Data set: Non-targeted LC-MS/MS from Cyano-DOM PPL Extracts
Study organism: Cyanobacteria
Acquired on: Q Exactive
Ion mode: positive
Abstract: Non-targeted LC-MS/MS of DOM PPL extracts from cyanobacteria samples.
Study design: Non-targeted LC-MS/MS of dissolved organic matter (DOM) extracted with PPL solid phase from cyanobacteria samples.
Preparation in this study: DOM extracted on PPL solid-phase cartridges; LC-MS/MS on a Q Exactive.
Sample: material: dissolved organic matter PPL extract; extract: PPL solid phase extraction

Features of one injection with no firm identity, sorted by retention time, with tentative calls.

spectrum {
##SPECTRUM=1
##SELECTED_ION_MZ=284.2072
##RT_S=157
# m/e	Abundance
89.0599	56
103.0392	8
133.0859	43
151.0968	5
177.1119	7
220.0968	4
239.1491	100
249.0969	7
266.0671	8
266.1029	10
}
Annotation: Neutral losses: C2H7N to 239.1491. Tentatively 3,6,9,12,15-Pentaoxaheptadecan-1-ol, CCOCCOCCOCCOCCOCCO (C12H26O6, [M+NH4]+). Class: Organooxygen compounds. Confidence 0.52.
Structure candidates for C12H26O6 [M+NH4]+, most likely first: 3,6,9,12,15-Pentaoxaheptadecan-1-ol, CCOCCOCCOCCOCCOCCO (52%); other (48%)

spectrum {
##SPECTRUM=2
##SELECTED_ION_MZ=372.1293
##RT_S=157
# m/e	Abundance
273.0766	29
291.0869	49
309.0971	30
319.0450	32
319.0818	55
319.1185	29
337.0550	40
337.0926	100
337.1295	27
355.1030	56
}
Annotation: Neutral losses: NH3 to 355.1030, H2O + NH3 to 337.0926. Likely formula C16H18O9 ([M+NH4]+, ion C16H22NO9+). This scan alone may not settle the call. Confidence 0.88.

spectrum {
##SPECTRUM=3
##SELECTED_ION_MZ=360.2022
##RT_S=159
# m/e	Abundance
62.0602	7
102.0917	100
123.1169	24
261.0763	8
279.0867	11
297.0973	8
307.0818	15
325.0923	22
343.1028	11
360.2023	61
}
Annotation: Likely formula C17H29NO7 ([M+H]+, ion C17H30NO7+). Confidence 0.87.

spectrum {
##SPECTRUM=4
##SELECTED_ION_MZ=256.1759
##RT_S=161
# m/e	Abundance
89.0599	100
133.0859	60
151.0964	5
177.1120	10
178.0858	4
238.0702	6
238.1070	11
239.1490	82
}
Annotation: Neutral losses: NH3 to 239.1490. Likely pentaethylene glycol, OCCOCCOCCOCCOCCO (C10H22O6, [M+NH4]+). Class: Organooxygen compounds. Confidence 0.90.
Structure candidates for C10H22O6 [M+NH4]+, most likely first: pentaethylene glycol, OCCOCCOCCOCCOCCO (90%); other (10%)

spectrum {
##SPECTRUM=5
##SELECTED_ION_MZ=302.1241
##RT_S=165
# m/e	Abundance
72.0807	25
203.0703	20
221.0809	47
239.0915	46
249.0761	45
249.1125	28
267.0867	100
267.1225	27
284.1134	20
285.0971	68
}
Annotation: Neutral losses: NH3 to 285.0971, H2O to 284.1134, H2O + NH3 to 267.0867. Tentative composition C13H20NO7+. Confidence 0.67.

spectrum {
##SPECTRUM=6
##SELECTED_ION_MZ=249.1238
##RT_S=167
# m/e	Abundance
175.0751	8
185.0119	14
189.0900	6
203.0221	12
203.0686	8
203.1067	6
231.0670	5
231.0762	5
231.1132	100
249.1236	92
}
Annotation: Neutral losses: H2O to 231.1132. Likely formula C13H16N2O3 ([M+H]+, ion C13H17N2O3+). Confidence 0.71.

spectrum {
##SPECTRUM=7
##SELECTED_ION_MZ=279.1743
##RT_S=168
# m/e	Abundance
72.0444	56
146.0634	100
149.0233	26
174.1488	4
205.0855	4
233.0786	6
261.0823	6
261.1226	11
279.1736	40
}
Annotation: By mass alone: 72.0444 C3H6NO+. Tentative formulas, best first: C12H27N2O3S+, score 0.26.

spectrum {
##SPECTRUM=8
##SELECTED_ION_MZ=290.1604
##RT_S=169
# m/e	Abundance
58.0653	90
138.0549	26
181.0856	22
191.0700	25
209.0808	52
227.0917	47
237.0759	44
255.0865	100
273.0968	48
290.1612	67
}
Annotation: Tentative composition C13H24NO6+. Confidence 0.82.

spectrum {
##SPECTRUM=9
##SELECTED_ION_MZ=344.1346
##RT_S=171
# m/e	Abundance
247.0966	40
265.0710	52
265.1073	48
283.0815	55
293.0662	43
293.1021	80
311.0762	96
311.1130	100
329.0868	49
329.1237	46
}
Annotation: Likely formula C15H18O8 ([M+NH4]+, ion C15H22NO8+). This scan alone may not settle the call. Confidence 0.88.

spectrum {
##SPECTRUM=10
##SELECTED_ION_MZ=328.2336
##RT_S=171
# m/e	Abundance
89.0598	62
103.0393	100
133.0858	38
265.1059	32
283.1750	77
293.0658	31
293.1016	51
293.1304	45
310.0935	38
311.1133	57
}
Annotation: Neutral losses: C2H7N to 283.1750. Tentative composition C14H34NO7+. This scan alone may not settle the call. Some main peaks are unassigned, so the spectrum may be mixed.

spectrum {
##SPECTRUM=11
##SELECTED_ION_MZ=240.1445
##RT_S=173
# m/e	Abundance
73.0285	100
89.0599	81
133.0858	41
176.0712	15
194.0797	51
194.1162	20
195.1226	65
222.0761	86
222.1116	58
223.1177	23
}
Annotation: Neutral losses: CH3NO to 195.1226. [M+NH4]+ of C9H18O6; a weak lead is methyl 2-[2-[2-(2-hydroxyethoxy)ethoxy]ethoxy]acetate, COC(=O)COCCOCCOCCO or something close to it. Class: Carboxylic acids and derivatives. This scan alone may not settle the call. Confidence 0.51.
Structure candidates for C9H18O6 [M+NH4]+, most likely first: methyl 2-[2-[2-(2-hydroxyethoxy)ethoxy]ethoxy]acetate, COC(=O)COCCOCCOCCO (39%); 2-[2-(2-hydroxyethoxy)ethoxy]ethyl 2-methoxyacetate, COCC(=O)OCCOCCOCCO (4%); other (57%)

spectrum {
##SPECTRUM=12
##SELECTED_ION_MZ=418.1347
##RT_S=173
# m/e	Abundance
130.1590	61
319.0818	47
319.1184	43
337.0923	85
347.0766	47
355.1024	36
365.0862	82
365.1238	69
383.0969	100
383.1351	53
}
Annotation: Neutral losses: H2O + NH3 to 383.0969. Tentative composition C17H24NO11+. Confidence 0.85.

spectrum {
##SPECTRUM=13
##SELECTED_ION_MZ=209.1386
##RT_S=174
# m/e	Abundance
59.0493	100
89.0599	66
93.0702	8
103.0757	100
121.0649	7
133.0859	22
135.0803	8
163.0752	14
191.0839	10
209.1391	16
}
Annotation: Likely COCCOCCOCCOCCO (C9H20O5, [M+H]+). Class: Organooxygen compounds. Confidence 0.80.
Structure candidates for C9H20O5 [M+H]+, most likely first: COCCOCCOCCOCCO (80%); other (20%)

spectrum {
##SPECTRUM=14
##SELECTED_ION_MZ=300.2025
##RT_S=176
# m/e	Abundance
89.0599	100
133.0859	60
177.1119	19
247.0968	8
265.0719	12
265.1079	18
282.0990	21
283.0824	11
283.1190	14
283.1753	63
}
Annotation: Neutral losses: NH3 to 283.1753. Tentative composition C12H30NO7+. This ion alone may not settle the call. Confidence 0.65.

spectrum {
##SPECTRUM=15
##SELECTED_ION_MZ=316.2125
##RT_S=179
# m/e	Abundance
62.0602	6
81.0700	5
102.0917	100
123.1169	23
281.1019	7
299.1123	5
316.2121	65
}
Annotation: Likely formula C16H29NO5 ([M+H]+, ion C16H30NO5+). Confidence 0.88.

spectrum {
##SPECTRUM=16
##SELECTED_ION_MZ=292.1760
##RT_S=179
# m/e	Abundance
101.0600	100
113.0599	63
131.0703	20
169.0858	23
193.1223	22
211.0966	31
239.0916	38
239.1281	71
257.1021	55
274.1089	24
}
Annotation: Tentative composition C13H26NO6+. Confidence 0.67.

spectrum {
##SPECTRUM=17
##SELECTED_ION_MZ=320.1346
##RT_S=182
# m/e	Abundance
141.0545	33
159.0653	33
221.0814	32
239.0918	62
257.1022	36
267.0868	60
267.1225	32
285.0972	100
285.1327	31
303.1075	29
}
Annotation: Neutral losses: NH3 to 303.1075, H2O + NH3 to 285.0972. Likely formula C13H18O8 ([M+NH4]+, ion C13H22NO8+). Confidence 0.87.

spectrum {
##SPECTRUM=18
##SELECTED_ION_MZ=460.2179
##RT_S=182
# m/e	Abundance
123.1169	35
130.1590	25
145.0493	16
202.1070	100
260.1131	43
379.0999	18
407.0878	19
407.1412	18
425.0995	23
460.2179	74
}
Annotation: By mass alone: 130.1590 C8H20N+, 123.1169 C9H15+. Tentative formulas, best first: C21H34NO10+, score 0.25.

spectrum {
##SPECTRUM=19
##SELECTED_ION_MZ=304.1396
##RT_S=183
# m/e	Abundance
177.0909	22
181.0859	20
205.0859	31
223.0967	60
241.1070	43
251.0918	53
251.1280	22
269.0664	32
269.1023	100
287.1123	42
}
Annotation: Neutral losses: NH3 to 287.1123, H2O + NH3 to 269.1023. Likely formula C13H18O7 ([M+NH4]+, ion C13H22NO7+). This scan alone may not settle the call. Confidence 0.75.

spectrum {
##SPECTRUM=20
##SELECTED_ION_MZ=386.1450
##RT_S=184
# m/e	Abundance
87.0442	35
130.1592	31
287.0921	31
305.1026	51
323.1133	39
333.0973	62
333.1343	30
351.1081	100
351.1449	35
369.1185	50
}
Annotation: Neutral losses: NH3 to 369.1185, H2O + NH3 to 351.1081. Likely formula C17H20O9 ([M+NH4]+, ion C17H24NO9+). This scan alone may not settle the call. Confidence 0.82.

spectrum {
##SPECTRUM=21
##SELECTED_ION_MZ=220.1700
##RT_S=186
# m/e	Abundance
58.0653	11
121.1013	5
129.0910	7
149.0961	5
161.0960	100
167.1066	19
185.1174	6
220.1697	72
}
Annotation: Neutral losses: C3H9N to 161.0960. Tentative composition C14H22NO+. Confidence 0.73.

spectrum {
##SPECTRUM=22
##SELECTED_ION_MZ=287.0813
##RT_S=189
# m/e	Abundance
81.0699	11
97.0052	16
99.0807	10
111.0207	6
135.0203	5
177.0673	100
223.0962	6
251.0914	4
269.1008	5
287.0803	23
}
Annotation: Likely CCC1(COP(C)(=O)OC)COP(C)(=O)OC1 (C9H20O6P2, [M+H]+). Class: Organooxygen compounds. Confidence 0.74.
Structure candidates for C9H20O6P2 [M+H]+, most likely first: CCC1(COP(C)(=O)OC)COP(C)(=O)OC1 (74%); other (26%)

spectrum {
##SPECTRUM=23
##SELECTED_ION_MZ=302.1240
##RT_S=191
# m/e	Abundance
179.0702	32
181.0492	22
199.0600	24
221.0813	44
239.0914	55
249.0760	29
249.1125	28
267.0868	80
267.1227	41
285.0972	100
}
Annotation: Neutral losses: NH3 to 285.0972, H2O + NH3 to 267.0868. Tentative composition C13H20NO7+. Confidence 0.67.

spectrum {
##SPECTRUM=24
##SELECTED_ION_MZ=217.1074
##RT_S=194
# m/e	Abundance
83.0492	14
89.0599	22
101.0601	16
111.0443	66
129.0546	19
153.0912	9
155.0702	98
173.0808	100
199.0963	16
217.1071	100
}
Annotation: Neutral losses: H2O to 199.0963. Likely formula C10H16O5 ([M+H]+, ion C10H17O5+). Confidence 0.76.
Structure candidates, most likely first: Lactone G (AA-DEG), O=C1CCCCC(=O)OCCOCCO1 as [M+H]+ (29%); bis(2-hydroxyethyl) hexanedioate, O=C(CCCCC(=O)OCCO)OCCO as [M+H-H2O]+ (5%); other (66%)

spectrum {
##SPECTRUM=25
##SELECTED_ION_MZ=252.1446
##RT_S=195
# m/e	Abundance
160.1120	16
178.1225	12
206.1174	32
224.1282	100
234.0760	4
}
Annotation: Composition C10H22NO6+; not identified further. This scan alone may not settle the call.

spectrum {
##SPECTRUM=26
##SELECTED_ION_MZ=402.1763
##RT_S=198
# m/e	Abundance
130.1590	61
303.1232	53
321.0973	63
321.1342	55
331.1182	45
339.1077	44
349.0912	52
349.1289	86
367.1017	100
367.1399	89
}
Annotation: Neutral losses: H2O + NH3 to 367.1399. Composition C18H28NO9+; not identified further. Confidence 0.99.

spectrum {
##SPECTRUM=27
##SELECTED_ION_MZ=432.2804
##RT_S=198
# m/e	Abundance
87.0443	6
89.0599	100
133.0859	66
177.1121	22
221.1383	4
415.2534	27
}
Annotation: Neutral losses: NH3 to 415.2534. Likely Nonaethylene glycol, OCCOCCOCCOCCOCCOCCOCCOCCOCCO (C18H38O10, [M+NH4]+). Class: Organooxygen compounds. Confidence 0.88.
Structure candidates for C18H38O10 [M+NH4]+, most likely first: Nonaethylene glycol, OCCOCCOCCOCCOCCOCCOCCOCCOCCO (88%); other (12%)

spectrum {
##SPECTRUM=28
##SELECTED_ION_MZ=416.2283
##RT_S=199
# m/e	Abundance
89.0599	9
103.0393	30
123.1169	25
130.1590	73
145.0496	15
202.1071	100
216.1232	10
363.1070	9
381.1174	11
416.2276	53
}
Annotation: By mass alone: 130.1590 C8H20N+, 123.1169 C9H15+, 103.0393 C4H7O3+, 89.0599 C4H9O2+. Tentative formulas, best first: C20H34NO8+, score 0.33.

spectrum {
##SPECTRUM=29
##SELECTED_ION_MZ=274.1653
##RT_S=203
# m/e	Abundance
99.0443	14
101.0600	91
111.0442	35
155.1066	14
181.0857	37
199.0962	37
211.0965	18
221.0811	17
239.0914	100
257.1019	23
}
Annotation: Tentative composition C13H24NO5+. Confidence 0.65.

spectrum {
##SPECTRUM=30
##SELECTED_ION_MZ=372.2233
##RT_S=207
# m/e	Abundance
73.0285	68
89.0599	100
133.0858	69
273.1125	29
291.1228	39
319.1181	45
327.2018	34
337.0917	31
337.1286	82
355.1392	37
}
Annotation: Neutral losses: CH3NO to 327.2018. Tentative composition C15H34NO9+. This scan alone may not settle the call. Some main peaks are unassigned, so the spectrum may be mixed.

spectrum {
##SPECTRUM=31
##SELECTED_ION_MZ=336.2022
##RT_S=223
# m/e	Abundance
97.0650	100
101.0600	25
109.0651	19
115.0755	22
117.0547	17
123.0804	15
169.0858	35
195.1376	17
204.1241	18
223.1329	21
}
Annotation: Likely formula C15H26O7 ([M+NH4]+, ion C15H30NO7+). Confidence 0.80.

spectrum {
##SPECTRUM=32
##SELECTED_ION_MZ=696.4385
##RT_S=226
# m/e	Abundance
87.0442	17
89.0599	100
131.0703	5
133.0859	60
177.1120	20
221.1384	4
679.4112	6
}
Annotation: Likely HO-PEG15-OH, OCCOCCOCCOCCOCCOCCOCCOCCOCCOCCOCCOCCOCCOCCOCCO (C30H62O16, [M+NH4]+). Class: Organooxygen compounds. Confidence 0.89.
Structure candidates for C30H62O16 [M+NH4]+, most likely first: HO-PEG15-OH, OCCOCCOCCOCCOCCOCCOCCOCCOCCOCCOCCOCCOCCOCCOCCO (89%); other (11%)

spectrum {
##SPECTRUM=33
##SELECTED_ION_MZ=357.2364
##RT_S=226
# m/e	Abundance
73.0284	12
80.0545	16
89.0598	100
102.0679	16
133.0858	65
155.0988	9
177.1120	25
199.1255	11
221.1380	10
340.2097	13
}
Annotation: Neutral losses: NH3 to 340.2097. By mass alone: 89.0598 C4H9O2+, 73.0284 C3H5O2+.

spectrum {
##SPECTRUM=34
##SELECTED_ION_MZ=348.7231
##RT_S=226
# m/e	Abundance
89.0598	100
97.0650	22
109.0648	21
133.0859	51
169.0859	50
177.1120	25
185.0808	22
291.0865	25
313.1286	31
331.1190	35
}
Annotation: By mass alone: 97.0650 C6H9O+, 89.0598 C4H9O2+.
